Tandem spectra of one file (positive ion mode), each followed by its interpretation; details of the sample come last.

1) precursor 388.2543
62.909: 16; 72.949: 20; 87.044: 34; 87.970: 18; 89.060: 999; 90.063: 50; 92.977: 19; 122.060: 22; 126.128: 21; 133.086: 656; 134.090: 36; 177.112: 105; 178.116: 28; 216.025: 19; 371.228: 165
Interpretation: Likely Octaethylene glycol, OCCOCCOCCOCCOCCOCCOCCOCCO (C16H34O9, [M+NH4]+). Likely class: Organooxygen compounds. RT = 2.4 min.
Chance of each structure for C16H34O9 [M+NH4]+: Octaethylene glycol, OCCOCCOCCOCCOCCOCCOCCOCCO (0.90) | other (0.10)
Peaks: m/z 89.060 C4H9O2+ from *CCOCCO | m/z 133.086 C6H13O3+ from *CCOCCOCCO | m/z 177.112 C8H17O4+ from *CCOCCOCCOCCO | m/z 371.228 C16H35O9+

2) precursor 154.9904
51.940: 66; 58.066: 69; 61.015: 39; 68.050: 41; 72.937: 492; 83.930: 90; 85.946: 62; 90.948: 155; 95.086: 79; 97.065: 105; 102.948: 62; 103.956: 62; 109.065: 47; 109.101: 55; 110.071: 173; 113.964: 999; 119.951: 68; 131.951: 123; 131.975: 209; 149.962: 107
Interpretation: Reads as inorganic or metal-containing ion. RT = 2.4 min

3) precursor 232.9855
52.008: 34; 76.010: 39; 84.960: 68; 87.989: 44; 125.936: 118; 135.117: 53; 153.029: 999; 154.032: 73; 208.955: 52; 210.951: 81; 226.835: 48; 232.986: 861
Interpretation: Losses from the precursor: SO3 to 153.029. RT = 2.5 min

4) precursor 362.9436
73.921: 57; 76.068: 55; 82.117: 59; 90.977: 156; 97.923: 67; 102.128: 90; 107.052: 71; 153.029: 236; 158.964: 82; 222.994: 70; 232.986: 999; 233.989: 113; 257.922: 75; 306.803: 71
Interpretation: Reads as inorganic or metal-containing ion. RT = 2.5 min

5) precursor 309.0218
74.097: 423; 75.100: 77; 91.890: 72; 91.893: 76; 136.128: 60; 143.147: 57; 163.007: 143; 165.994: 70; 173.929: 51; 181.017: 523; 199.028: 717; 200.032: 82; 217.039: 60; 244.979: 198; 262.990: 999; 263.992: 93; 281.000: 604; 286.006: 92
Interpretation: Likely calcium adduct ion: CaC11H13N2O4S+. RT = 2.5 min

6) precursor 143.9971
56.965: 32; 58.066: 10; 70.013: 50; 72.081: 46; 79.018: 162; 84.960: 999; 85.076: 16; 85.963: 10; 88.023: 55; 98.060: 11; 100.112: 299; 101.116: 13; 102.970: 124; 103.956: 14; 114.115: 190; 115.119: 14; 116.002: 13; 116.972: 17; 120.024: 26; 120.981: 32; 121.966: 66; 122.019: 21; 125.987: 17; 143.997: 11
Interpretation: Low-mass fragments fit 79.018 C5H3O+. RT = 2.5 min

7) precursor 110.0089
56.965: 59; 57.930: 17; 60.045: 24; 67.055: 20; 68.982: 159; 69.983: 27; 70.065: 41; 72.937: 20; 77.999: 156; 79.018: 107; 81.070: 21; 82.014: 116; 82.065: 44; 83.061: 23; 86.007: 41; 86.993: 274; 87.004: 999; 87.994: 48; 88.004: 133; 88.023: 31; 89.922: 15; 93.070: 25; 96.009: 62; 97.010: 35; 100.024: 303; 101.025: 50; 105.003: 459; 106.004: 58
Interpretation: Likely magnesium adduct ion: MgC3H4NO2+. RT = 2.5 min

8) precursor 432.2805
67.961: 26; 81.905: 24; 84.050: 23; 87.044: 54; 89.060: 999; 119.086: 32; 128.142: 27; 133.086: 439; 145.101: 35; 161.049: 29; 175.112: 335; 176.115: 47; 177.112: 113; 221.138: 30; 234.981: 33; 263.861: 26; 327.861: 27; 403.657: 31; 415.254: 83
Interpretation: Likely Nonaethylene glycol, OCCOCCOCCOCCOCCOCCOCCOCCOCCO (C18H38O10, [M+NH4]+). Likely class: Organooxygen compounds. RT = 2.5 min.
Chance of each structure for C18H38O10 [M+NH4]+: Nonaethylene glycol, OCCOCCOCCOCCOCCOCCOCCOCCOCCO (0.84) | other (0.16)
Peaks: m/z 87.044 C4H7O2+ | m/z 89.060 C4H9O2+ from *CCOCCO | m/z 133.086 C6H13O3+ from *CCOCCOCCO | m/z 175.112 C12H15O+ | m/z 177.112 C8H17O4+ from *CCOCCOCCOCCO | m/z 415.254 C18H39O10+

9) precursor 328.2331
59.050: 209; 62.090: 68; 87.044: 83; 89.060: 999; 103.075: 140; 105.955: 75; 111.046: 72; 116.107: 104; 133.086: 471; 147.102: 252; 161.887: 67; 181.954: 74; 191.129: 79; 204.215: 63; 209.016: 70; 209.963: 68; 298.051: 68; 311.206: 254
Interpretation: Tentatively COCCOCCOCCOCCOCCOCCOC (C14H30O7, [M+NH4]+). Likely class: Organooxygen compounds. RT = 2.5 min.
Chance of each structure for C14H30O7 [M+NH4]+: COCCOCCOCCOCCOCCOCCOC (0.58) | other (0.42)
Peaks: m/z 59.050 C3H7O+ | m/z 87.044 C4H7O2+ | m/z 89.060 C4H9O2+ | m/z 103.075 C5H11O2+ | m/z 133.086 C6H13O3+ | m/z 147.102 C7H15O3+ | m/z 311.206 C14H31O7+

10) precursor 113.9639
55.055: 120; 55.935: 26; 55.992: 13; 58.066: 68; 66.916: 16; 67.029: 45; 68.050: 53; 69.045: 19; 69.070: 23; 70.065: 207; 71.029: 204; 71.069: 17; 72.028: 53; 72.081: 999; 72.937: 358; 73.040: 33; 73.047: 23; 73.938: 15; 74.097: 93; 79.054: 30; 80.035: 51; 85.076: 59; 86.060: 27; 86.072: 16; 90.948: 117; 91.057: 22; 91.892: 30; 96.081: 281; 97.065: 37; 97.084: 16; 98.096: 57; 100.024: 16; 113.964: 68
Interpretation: No confident match or formula. RT = 2.5 min

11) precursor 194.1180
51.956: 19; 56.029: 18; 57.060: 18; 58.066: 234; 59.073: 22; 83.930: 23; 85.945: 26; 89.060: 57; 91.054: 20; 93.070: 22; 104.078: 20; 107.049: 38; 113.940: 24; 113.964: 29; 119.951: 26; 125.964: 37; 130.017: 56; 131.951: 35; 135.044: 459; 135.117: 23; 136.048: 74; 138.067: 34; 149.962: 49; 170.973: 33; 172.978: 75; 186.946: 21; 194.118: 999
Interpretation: Best ion formula, uncertain: C11H16NO2+. RT = 2.6 min.
Chance of each structure for C11H16NO2 [M]+: (3-carboxyphenyl)methyl-trimethylazanium, C[N+](C)(C)Cc1cccc(C(=O)O)c1 (0.39) | (4-carboxyphenyl)methyl-trimethylazanium, C[N+](C)(C)Cc1ccc(C(=O)O)cc1 (0.05) | other (0.56)
Peaks: m/z 58.066 C3H8N+ | m/z 91.054 C7H7+ | m/z 93.070 C7H9+ | m/z 107.049 C7H7O+ | m/z 135.044 C8H7O2+ | m/z 135.117 C10H15+ | m/z 194.118 precursor

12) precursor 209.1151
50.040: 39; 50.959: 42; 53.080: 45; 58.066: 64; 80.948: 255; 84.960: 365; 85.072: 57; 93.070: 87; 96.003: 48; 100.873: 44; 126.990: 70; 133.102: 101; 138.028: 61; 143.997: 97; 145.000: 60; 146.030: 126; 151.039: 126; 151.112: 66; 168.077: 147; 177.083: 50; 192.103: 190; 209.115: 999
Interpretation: Best ion formula, uncertain: C10H18NaO3+. This spectrum alone may not be enough to confirm it. RT = 2.6 min

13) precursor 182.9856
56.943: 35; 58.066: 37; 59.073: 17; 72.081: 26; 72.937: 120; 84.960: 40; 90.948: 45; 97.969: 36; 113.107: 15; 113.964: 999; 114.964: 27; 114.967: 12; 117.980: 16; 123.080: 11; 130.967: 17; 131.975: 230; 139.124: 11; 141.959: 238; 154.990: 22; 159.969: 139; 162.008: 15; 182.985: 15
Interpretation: Reads as inorganic or metal-containing ion. RT = 2.7 min

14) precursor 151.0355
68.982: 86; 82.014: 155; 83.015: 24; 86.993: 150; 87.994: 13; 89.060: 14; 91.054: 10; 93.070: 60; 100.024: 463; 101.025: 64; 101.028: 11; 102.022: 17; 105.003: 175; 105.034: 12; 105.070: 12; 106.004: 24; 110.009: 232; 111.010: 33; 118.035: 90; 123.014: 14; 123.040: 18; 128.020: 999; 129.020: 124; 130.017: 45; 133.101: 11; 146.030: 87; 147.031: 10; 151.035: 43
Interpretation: Likely magnesium adduct ion: MgC5H7N2O2+. RT = 2.7 min

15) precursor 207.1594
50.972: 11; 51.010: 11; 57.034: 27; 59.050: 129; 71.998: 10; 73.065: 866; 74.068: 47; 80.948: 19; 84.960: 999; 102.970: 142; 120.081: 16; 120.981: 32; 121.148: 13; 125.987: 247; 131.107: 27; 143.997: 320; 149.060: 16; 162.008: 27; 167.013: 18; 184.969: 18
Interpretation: Likely formula C10H22O4 ([M+H]+, ion C10H23O4+). Much of the strong signal is not assigned to this ion. RT = 2.7 min

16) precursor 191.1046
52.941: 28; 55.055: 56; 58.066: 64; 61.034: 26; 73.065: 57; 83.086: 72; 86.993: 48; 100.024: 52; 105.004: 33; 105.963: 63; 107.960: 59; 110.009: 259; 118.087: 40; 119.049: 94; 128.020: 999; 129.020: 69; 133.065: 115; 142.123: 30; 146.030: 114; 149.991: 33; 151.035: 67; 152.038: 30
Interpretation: Best ion formula, uncertain: C10H16NaO2+. Another ion of the same compound would help confirm this. Much of the strong signal is not assigned to this ion. RT = 2.7 min

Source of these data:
Source: Homo sapiens
Mass spectrometer: Q Exactive
Material: serum
Data set: U19 T1000 Serum Untargeted Metabolomics
